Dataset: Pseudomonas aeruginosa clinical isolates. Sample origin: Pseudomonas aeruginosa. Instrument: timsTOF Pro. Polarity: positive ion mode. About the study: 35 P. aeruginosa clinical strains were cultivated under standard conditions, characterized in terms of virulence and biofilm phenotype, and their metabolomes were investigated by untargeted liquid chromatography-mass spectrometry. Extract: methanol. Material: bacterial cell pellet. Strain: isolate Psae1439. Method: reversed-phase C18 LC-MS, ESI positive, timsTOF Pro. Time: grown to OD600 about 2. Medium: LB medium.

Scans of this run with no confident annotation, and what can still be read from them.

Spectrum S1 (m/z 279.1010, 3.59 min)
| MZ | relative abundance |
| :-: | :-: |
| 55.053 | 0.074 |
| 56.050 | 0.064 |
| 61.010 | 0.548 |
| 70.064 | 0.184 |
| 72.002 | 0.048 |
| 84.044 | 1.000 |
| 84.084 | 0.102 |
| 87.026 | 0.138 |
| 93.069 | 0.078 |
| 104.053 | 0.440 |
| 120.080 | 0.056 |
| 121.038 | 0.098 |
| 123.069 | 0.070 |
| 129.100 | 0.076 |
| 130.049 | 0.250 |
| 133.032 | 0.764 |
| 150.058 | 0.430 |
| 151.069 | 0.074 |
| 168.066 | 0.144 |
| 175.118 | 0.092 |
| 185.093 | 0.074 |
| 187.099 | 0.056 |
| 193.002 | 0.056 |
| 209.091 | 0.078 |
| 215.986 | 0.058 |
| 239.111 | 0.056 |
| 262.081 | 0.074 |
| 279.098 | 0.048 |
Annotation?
[M+H]+ of C10H18N2O5S, probably gamma-Glutamylmethionine, CSCCC(NC(=O)CCC(N)C(=O)O)C(=O)O. Class: Carboxylic acids and derivatives.
Chance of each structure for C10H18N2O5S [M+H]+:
- gamma-Glutamylmethionine, CSCCC(NC(=O)CCC(N)C(=O)O)C(=O)O 0.77
- none of these 0.23
Peak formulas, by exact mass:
- m/z 55.053 C4H7+
- m/z 56.050 C3H6N+
- m/z 61.010 C2H5S+
- m/z 70.064 C4H8N+
- m/z 84.044 C4H6NO+
- m/z 87.026 C4H7S+
- m/z 104.053 C4H10NS+
- m/z 130.049 C5H8NO3+ (piece *C(=O)CCC(N)C(=O)O)
- m/z 133.032 C5H9O2S+ (piece *C(CCSC)C(=O)O)
- m/z 150.058 C5H12NO2S+ (piece *NC(CCSC)C(=O)O)
- m/z 168.066 C8H10NO3+
- m/z 209.091 C10H13N2O3+ loss of H6O2S

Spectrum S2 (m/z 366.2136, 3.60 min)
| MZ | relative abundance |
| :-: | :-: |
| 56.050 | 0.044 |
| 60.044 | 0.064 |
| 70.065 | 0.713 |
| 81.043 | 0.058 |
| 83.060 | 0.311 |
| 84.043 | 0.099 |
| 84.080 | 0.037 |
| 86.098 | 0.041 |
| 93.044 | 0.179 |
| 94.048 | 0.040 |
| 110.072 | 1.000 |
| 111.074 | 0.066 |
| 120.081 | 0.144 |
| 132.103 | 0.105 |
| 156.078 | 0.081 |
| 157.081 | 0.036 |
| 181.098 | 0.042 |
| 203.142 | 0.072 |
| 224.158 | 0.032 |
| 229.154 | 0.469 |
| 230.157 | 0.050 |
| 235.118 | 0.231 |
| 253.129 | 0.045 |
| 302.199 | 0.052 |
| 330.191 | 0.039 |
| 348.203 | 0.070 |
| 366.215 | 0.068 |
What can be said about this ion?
Likely formula C17H27N5O4 ([M+H]+, ion C17H28N5O4+).
Chance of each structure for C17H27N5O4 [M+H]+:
- CC(C)CC(NC(=O)C1CCCN1C(=O)C(N)Cc1cnc[nH]1)C(=O)O 0.28
- CCC(C)C(NC(=O)C1CCCN1C(=O)C(N)Cc1cnc[nH]1)C(=O)O 0.17
- none of these 0.55
Peak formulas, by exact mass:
- m/z 56.050 C3H6N+
- m/z 60.044 C2H6NO+
- m/z 70.065 C4H8N+
- m/z 83.060 C4H7N2+
- m/z 93.044 C5H5N2+
- m/z 110.072 C5H8N3+
- m/z 120.081 C8H10N+
- m/z 156.078 C6H10N3O2+
- m/z 229.154 C11H21N2O3+
- m/z 235.118 C11H15N4O2+
- m/z 253.129 C11H17N4O3+
- m/z 302.199 C16H24N5O+ loss of CH2O2 + H2O
- m/z 348.203 C17H26N5O3+ loss of H2O
- m/z 366.215 precursor

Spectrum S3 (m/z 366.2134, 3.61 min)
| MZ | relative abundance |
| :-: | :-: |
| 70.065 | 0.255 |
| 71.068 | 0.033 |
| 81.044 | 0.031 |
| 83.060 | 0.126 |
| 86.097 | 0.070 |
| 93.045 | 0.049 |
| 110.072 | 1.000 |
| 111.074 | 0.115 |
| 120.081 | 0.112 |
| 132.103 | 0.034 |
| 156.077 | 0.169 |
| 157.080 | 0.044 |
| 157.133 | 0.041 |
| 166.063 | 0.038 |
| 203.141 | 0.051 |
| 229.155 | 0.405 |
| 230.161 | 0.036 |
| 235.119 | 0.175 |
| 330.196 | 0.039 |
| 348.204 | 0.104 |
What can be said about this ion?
Likely formula C17H27N5O4 ([M+H]+, ion C17H28N5O4+).
Chance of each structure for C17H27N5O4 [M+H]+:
- CC(C)CC(NC(=O)C1CCCN1C(=O)C(N)Cc1cnc[nH]1)C(=O)O 0.28
- CCC(C)C(NC(=O)C1CCCN1C(=O)C(N)Cc1cnc[nH]1)C(=O)O 0.17
- none of these 0.55
Peak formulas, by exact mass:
- m/z 70.065 C4H8N+
- m/z 83.060 C4H7N2+
- m/z 86.097 C5H12N+
- m/z 93.045 C5H5N2+
- m/z 110.072 C5H8N3+
- m/z 120.081 C8H10N+
- m/z 156.077 C6H10N3O2+
- m/z 157.133 C8H17N2O+
- m/z 229.155 C11H21N2O3+
- m/z 235.119 C11H15N4O2+
- m/z 348.204 C17H26N5O3+ loss of H2O

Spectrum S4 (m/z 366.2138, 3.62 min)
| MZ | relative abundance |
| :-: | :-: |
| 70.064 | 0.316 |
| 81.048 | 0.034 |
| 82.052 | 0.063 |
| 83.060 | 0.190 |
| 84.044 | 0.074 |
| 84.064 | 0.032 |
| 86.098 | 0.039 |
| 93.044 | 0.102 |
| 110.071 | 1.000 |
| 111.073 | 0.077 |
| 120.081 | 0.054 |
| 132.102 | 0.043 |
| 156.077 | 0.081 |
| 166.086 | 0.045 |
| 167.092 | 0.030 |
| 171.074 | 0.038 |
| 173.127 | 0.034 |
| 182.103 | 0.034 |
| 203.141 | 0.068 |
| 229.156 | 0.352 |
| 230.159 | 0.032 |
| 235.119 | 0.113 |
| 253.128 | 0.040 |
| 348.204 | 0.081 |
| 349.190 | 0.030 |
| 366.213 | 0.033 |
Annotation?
Likely formula C17H27N5O4 ([M+H]+, ion C17H28N5O4+).
Chance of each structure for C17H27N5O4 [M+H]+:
- CC(C)CC(NC(=O)C1CCCN1C(=O)C(N)Cc1cnc[nH]1)C(=O)O 0.28
- CCC(C)C(NC(=O)C1CCCN1C(=O)C(N)Cc1cnc[nH]1)C(=O)O 0.17
- none of these 0.55
Peak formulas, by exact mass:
- m/z 70.064 C4H8N+
- m/z 83.060 C4H7N2+
- m/z 84.044 C4H6NO+
- m/z 93.044 C5H5N2+
- m/z 110.071 C5H8N3+
- m/z 120.081 C8H10N+
- m/z 132.102 C6H14NO2+
- m/z 156.077 C6H10N3O2+
- m/z 166.086 C9H12NO2+
- m/z 229.156 C11H21N2O3+
- m/z 235.119 C11H15N4O2+
- m/z 253.128 C11H17N4O3+
- m/z 348.204 C17H26N5O3+ loss of H2O
- m/z 366.213 precursor

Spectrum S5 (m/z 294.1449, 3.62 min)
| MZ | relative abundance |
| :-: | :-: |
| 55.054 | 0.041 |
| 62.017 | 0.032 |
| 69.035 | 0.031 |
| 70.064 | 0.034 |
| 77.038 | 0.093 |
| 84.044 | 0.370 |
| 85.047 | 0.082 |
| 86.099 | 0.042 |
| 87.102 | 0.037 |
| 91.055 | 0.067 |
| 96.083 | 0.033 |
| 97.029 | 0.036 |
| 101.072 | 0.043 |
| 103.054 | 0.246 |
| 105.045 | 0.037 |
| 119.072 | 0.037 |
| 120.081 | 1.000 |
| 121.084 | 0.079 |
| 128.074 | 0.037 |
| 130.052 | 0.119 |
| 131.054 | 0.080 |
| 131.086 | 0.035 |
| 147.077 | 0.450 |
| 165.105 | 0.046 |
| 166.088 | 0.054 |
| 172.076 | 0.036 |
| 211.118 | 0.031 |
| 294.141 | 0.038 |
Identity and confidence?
[M+H]+ of C14H19N3O4; probably Phe-Gln, NC(=O)CCC(NC(=O)C(N)Cc1ccccc1)C(=O)O or a near isomer. Class: Carboxylic acids and derivatives.
Chance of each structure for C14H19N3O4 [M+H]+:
- Phe-Gln, NC(=O)CCC(NC(=O)C(N)Cc1ccccc1)C(=O)O 0.70
- none of these 0.30
Peak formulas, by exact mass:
- m/z 55.054 C4H7+
- m/z 77.038 C6H5+
- m/z 84.044 C4H6NO+
- m/z 91.055 C7H7+
- m/z 101.072 C4H9N2O+
- m/z 103.054 C8H7+
- m/z 120.081 C8H10N+
- m/z 130.052 C8H6N2+•
- m/z 147.077 C5H11N2O3+

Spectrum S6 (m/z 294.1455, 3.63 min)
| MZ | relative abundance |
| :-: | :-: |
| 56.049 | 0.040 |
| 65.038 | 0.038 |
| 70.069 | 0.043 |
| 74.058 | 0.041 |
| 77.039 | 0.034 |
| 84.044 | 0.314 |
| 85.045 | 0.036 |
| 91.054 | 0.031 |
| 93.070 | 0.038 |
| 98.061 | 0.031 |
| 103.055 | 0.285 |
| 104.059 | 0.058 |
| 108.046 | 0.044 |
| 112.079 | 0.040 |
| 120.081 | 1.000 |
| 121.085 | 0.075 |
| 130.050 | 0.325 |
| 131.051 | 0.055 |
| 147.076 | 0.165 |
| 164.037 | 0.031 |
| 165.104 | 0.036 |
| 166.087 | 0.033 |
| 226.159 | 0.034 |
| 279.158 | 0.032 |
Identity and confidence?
[M+H]+ of C14H19N3O4; probably Phe-Gln, NC(=O)CCC(NC(=O)C(N)Cc1ccccc1)C(=O)O or a near isomer. Class: Carboxylic acids and derivatives.
Chance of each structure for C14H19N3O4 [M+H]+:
- Phe-Gln, NC(=O)CCC(NC(=O)C(N)Cc1ccccc1)C(=O)O 0.71
- none of these 0.29
Peak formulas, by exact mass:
- m/z 84.044 C4H6NO+
- m/z 103.055 C8H7+
- m/z 120.081 C8H10N+
- m/z 130.050 C5H8NO3+
- m/z 147.076 C5H11N2O3+

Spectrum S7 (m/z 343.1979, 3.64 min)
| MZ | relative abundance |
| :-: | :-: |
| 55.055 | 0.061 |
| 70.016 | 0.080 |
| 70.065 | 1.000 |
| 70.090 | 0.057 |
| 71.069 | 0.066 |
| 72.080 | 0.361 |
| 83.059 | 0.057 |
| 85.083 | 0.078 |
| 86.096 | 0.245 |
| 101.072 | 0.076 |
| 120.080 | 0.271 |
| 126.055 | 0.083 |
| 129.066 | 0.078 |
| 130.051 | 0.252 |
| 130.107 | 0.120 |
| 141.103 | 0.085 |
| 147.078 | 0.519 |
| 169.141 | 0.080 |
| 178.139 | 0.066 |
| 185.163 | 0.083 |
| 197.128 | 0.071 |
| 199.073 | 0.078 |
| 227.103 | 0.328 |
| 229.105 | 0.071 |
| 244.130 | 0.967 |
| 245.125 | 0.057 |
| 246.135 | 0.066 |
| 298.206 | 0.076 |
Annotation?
Tentatively Val-Pro-Gln, CC(C)C(N)C(=O)N1CCCC1C(=O)NC(CCC(N)=O)C(=O)O or a related isomer (C15H26N4O5, [M+H]+). Class: Carboxylic acids and derivatives.
Chance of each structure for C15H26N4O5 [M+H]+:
- Val-Pro-Gln, CC(C)C(N)C(=O)N1CCCC1C(=O)NC(CCC(N)=O)C(=O)O 0.56
- none of these 0.44
Peak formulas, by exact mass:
- m/z 70.065 C4H8N+
- m/z 83.059 C4H7N2+
- m/z 86.096 C5H12N+
- m/z 101.072 C4H9N2O+
- m/z 126.055 C6H8NO2+
- m/z 129.066 C5H9N2O2+
- m/z 130.051 C5H8NO3+
- m/z 141.103 C7H13N2O+
- m/z 147.078 C8H9N3+•
- m/z 197.128 C10H17N2O2+
- m/z 227.103 C10H15N2O4+
- m/z 244.130 C10H18N3O4+ loss of C5H9NO
- m/z 245.125 C9H17N4O4+ loss of C6H10O

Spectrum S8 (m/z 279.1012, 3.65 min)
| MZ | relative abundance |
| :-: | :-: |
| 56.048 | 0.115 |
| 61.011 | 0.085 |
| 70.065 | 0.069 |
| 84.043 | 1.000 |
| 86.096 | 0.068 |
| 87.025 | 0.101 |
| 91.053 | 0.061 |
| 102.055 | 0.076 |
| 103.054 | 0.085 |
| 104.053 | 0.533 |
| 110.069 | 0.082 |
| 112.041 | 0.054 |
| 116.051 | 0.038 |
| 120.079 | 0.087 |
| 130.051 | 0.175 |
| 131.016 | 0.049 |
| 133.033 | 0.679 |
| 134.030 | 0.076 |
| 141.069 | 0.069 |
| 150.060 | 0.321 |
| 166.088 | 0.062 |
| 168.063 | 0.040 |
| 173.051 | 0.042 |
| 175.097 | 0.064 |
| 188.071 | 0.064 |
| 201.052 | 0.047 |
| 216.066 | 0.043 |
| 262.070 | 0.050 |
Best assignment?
Composition C10H19N2O5S+; not identified further. A better scan would help confirm this.

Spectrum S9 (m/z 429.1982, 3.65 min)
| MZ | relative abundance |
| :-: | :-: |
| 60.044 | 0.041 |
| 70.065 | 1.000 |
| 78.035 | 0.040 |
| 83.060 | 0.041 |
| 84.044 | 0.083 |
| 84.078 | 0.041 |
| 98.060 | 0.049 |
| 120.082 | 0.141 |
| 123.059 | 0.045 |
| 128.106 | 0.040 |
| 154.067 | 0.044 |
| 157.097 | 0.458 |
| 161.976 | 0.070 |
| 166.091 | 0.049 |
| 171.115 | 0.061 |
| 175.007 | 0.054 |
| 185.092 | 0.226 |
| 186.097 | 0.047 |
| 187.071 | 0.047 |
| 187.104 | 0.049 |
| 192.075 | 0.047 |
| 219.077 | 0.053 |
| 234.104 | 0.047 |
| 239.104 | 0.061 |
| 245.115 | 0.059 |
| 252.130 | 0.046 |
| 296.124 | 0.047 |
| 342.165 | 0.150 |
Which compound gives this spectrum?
Best ion formula, uncertain: C18H29N4O8+. A better scan would help confirm this.
Peak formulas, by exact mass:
- m/z 60.044 C2H6NO+
- m/z 70.065 C4H8N+
- m/z 83.060 C4H7N2+
- m/z 84.044 C4H6NO+
- m/z 98.060 C5H8NO+
- m/z 120.082 C8H10N+
- m/z 157.097 C7H13N2O2+
- m/z 185.092 C8H13N2O3+
- m/z 187.071 C7H11N2O4+
- m/z 219.077 C11H11N2O3+
- m/z 239.104 C11H15N2O4+
- m/z 245.115 C10H17N2O5+
- m/z 296.124 C13H18N3O5+
- m/z 342.165 C15H24N3O6+ loss of C3H5NO2

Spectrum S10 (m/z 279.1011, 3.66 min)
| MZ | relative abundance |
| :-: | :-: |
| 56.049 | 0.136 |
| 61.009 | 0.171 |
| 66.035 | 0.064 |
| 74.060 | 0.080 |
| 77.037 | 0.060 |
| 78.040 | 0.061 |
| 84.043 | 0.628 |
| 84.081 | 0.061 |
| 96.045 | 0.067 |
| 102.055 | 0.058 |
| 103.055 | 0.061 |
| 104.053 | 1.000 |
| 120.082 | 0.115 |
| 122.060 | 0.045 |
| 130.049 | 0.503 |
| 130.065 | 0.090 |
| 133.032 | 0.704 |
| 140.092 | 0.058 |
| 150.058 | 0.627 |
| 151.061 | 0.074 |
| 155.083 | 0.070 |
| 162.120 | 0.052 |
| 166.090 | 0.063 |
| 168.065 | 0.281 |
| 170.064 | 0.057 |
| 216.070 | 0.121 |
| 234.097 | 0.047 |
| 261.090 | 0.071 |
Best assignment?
[M+H]+ of C10H18N2O5S, probably gamma-Glutamylmethionine, CSCCC(NC(=O)CCC(N)C(=O)O)C(=O)O. Class: Carboxylic acids and derivatives.
Chance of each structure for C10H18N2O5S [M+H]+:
- gamma-Glutamylmethionine, CSCCC(NC(=O)CCC(N)C(=O)O)C(=O)O 0.74
- none of these 0.26
Peak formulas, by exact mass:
- m/z 56.049 C3H6N+
- m/z 74.060 C3H8NO+
- m/z 84.081 C5H10N+
- m/z 96.045 C5H6NO+
- m/z 102.055 C4H8NO2+ (piece *CCC(N)C(=O)O)
- m/z 103.055 C8H7+
- m/z 104.053 C4H10NS+
- m/z 122.060 C7H8NO+
- m/z 130.049 C5H8NO3+ (piece *C(=O)CCC(N)C(=O)O)
- m/z 130.065 C9H8N+
- m/z 133.032 C5H9O2S+ (piece *C(CCSC)C(=O)O)
- m/z 150.058 C5H12NO2S+ (piece *NC(CCSC)C(=O)O)
- m/z 166.090 C6H16NO2S+
- m/z 168.065 C8H10NO3+
- m/z 170.064 C8H12NOS+
- m/z 216.070 C9H14NO3S+ loss of CH5NO2
- m/z 261.090 C10H17N2O4S+ loss of H2O

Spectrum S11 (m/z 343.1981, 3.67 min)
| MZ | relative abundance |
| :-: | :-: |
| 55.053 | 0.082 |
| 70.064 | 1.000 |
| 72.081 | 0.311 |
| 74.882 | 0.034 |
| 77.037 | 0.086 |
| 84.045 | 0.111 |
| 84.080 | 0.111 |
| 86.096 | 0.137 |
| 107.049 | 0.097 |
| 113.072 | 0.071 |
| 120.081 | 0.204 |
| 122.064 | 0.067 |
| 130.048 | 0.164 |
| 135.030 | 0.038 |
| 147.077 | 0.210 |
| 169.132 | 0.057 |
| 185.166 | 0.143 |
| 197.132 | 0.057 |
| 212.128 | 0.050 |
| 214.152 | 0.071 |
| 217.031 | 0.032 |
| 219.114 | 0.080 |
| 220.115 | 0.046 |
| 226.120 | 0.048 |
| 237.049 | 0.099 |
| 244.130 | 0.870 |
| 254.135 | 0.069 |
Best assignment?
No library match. Formula: undetermined. Low-mass fragments fit 120.081 C8H10N+, 86.096 C5H12N+, 84.045 C4H6NO+, 72.081 C4H10N+.

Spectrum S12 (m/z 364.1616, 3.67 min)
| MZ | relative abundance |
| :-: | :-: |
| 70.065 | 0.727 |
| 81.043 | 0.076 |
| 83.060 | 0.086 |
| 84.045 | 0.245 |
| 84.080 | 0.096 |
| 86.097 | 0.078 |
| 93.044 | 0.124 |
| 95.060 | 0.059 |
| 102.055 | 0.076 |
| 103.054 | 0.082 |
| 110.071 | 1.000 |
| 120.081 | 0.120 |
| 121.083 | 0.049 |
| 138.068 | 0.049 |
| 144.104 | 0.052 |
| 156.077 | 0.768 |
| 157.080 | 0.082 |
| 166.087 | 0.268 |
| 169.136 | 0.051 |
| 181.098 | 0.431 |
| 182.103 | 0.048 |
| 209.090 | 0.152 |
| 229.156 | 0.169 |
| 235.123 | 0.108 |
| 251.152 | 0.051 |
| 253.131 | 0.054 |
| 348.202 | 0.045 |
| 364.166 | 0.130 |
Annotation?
Likely formula C16H21N5O5 ([M+H]+, ion C16H22N5O5+). Class: Polypeptides.
Chance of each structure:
- O=C1CCC(C(=O)N2CCCC2C(=O)NC(Cc2cnc[nH]2)C(=O)O)N1 as [M+H]+ (in silico) 0.17
- NC(CCC(=O)O)C(=O)N1CCCC1C(=O)NC(Cc1cnc[nH]1)C(=O)O as [M+H-H2O]+ 0.08
- O=C1CCC(C(=O)NC(CC2C=NC=N2)C(=O)N2CCCC2C(=O)O)N1 as [M+H]+ 0.03
- none of these 0.72
Peak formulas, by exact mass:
- m/z 70.065 C4H8N+
- m/z 83.060 C4H7N2+
- m/z 84.045 C4H6NO+
- m/z 86.097 C5H12N+
- m/z 95.060 C5H7N2+
- m/z 102.055 C4H8NO2+
- m/z 103.054 C8H7+
- m/z 110.071 C5H8N3+
- m/z 120.081 C8H10N+
- m/z 156.077 C6H10N3O2+
- m/z 166.087 C9H12NO2+
- m/z 181.098 C9H13N2O2+
- m/z 209.090 C8H11N5O2+•
- m/z 253.131 C11H17N4O3+
- m/z 364.166 precursor

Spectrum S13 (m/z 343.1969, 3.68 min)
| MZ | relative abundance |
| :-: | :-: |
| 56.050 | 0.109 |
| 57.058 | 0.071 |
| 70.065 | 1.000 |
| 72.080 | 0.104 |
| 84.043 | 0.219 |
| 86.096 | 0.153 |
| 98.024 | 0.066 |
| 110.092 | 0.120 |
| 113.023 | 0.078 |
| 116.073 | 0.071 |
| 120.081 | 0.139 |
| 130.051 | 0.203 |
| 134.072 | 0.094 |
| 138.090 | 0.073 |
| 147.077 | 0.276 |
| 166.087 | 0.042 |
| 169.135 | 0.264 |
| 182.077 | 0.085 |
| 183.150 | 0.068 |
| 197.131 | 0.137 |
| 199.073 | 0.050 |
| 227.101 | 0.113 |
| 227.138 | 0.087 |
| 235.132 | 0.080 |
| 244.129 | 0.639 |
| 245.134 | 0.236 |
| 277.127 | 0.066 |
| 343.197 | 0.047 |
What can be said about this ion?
Tentatively Val-Pro-Gln, CC(C)C(N)C(=O)N1CCCC1C(=O)NC(CCC(N)=O)C(=O)O or a related isomer (C15H26N4O5, [M+H]+). Class: Carboxylic acids and derivatives.
Chance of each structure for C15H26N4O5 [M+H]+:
- Val-Pro-Gln, CC(C)C(N)C(=O)N1CCCC1C(=O)NC(CCC(N)=O)C(=O)O 0.56
- none of these 0.44
Peak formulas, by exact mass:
- m/z 56.050 C3H6N+
- m/z 70.065 C4H8N+
- m/z 86.096 C5H12N+
- m/z 98.024 C4H4NO2+
- m/z 113.023 C5H5O3+
- m/z 120.081 C8H10N+
- m/z 130.051 C5H8NO3+
- m/z 134.072 C7H8N3+
- m/z 147.077 C5H11N2O3+
- m/z 166.087 C9H12NO2+
- m/z 182.077 C4H12N3O5+
- m/z 183.150 C10H19N2O+
- m/z 227.138 C11H19N2O3+
- m/z 244.129 C10H18N3O4+ loss of C5H9NO
- m/z 343.197 precursor

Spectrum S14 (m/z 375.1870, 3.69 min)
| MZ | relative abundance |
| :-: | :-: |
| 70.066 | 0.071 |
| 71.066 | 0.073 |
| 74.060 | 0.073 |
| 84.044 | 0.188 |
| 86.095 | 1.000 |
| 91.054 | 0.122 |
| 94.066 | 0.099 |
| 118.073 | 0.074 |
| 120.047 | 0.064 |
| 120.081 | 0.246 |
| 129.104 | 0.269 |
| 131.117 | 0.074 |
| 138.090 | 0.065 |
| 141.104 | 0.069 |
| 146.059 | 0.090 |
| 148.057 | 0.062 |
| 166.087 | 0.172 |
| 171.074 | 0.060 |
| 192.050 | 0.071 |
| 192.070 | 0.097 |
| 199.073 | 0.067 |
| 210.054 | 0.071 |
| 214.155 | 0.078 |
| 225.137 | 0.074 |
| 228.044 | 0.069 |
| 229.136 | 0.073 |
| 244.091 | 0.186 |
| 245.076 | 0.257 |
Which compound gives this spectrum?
Composition C15H27N4O7+; not identified further. A better scan would help confirm this.

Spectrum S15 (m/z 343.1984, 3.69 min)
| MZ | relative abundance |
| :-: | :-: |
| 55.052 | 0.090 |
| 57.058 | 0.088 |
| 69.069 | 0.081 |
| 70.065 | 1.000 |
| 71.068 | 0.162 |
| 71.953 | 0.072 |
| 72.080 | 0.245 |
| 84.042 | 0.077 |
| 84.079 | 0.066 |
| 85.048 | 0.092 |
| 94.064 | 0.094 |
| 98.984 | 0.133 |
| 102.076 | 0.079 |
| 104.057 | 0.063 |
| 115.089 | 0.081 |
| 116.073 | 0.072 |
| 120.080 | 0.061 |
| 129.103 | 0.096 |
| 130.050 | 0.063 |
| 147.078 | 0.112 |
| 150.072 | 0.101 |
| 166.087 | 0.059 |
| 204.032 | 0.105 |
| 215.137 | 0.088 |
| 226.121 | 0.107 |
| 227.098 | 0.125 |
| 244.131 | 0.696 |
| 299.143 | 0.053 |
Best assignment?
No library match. Formula: undetermined. Low-mass fragments fit 166.087 C9H12NO2+, 130.050 C5H8NO3+, 129.103 C6H13N2O+, 94.064 C6H8N+, 70.065 C4H8N+.

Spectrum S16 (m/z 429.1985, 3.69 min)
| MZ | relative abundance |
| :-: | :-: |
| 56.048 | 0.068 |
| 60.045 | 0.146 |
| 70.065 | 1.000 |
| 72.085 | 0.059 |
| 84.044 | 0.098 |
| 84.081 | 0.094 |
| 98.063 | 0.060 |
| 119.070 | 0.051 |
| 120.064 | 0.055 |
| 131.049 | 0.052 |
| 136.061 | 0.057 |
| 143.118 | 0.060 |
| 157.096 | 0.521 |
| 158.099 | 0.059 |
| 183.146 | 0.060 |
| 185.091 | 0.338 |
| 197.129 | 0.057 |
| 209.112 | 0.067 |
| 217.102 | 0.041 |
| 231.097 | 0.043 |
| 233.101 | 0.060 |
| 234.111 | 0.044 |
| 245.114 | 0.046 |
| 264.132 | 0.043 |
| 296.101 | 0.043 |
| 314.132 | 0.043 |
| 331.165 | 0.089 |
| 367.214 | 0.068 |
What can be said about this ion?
Best ion formula, uncertain: C18H29N4O8+. A better scan would help confirm this.
Peak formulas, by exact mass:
- m/z 60.045 C2H6NO+
- m/z 70.065 C4H8N+
- m/z 84.044 C4H6NO+
- m/z 84.081 C5H10N+
- m/z 119.070 C5H11O3+
- m/z 131.049 C9H7O+
- m/z 136.061 C4H10NO4+
- m/z 143.118 C7H15N2O+
- m/z 157.096 C7H13N2O2+
- m/z 185.091 C8H13N2O3+
- m/z 197.129 C10H17N2O2+
- m/z 231.097 C9H15N2O5+
- m/z 245.114 C10H17N2O5+

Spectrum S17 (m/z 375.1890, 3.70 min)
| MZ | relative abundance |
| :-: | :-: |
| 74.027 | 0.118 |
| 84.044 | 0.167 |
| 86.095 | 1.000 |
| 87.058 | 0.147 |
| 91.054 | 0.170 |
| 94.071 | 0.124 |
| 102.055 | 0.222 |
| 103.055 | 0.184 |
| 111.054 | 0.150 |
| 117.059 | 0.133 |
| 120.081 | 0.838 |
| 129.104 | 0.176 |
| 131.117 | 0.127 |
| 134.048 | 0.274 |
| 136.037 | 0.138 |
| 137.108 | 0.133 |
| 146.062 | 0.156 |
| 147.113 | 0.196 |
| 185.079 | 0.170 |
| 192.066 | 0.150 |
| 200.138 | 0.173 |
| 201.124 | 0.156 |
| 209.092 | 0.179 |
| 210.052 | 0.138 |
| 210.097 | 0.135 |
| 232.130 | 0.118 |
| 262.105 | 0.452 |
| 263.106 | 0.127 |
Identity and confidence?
Likely formula C15H26N4O7 ([M+H]+, ion C15H27N4O7+). A better scan would help confirm this.
Chance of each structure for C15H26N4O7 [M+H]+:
- Leu-Asn-Glu, CC(C)CC(N)C(=O)NC(CC(N)=O)C(=O)NC(CCC(=O)O)C(=O)O 0.19
- Ile-Asn-Glu, CCC(C)C(N)C(=O)NC(CC(N)=O)C(=O)NC(CCC(=O)O)C(=O)O 0.04
- none of these 0.77
Peak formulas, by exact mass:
- m/z 84.044 C4H6NO+
- m/z 91.054 C7H7+
- m/z 102.055 C4H8NO2+
- m/z 103.055 C8H7+
- m/z 111.054 C5H7N2O+
- m/z 120.081 C8H10N+
- m/z 134.048 C7H6N2O+•
- m/z 137.108 C8H13N2+
- m/z 147.113 C6H15N2O2+
- m/z 185.079 C7H11N3O3+•
- m/z 192.066 C10H10NO3+
- m/z 201.124 C9H17N2O3+
- m/z 209.092 C10H13N2O3+
- m/z 210.052 C10H10O5+•
- m/z 210.097 C7H16NO6+
- m/z 232.130 C9H18N3O4+

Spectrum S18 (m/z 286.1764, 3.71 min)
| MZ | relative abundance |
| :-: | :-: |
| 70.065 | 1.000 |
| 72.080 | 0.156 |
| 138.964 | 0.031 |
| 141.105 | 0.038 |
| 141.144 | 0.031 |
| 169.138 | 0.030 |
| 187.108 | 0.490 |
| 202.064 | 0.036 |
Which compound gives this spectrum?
Likely formula C13H23N3O4 ([M+H]+, ion C13H24N3O4+). A better scan would help confirm this.
Chance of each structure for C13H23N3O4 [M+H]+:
- Val-Pro-Ala, CC(NC(=O)C1CCCN1C(=O)C(N)C(C)C)C(=O)O 0.27
- COC(=O)CNC(=O)C1CCCN1C(=O)C(N)C(C)C (in silico) 0.04
- none of these 0.69
Peak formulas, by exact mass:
- m/z 70.065 C4H8N+
- m/z 72.080 C4H10N+
- m/z 187.108 C8H15N2O3+ loss of C5H9NO

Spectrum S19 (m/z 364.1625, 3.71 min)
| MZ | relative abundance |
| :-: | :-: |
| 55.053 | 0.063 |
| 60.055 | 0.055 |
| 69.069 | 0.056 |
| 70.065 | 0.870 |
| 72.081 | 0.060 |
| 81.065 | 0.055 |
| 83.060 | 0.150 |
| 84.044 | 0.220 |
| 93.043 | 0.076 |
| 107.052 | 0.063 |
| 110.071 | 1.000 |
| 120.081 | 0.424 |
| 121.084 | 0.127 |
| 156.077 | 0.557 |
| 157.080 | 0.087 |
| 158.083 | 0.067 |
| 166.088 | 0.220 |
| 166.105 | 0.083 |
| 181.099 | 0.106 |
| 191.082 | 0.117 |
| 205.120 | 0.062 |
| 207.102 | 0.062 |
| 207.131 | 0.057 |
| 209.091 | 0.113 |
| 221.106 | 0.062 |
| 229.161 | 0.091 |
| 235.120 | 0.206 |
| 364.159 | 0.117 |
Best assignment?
Likely formula C16H21N5O5 ([M+H]+, ion C16H22N5O5+).
Peak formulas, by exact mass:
- m/z 55.053 C4H7+
- m/z 70.065 C4H8N+
- m/z 72.081 C4H10N+
- m/z 83.060 C4H7N2+
- m/z 84.044 C4H6NO+
- m/z 110.071 C5H8N3+
- m/z 120.081 C8H10N+
- m/z 156.077 C6H10N3O2+
- m/z 191.082 C10H11N2O2+
- m/z 207.102 C12H15O3+
- m/z 209.091 C8H11N5O2+•
- m/z 235.120 C11H15N4O2+
- m/z 364.159 precursor
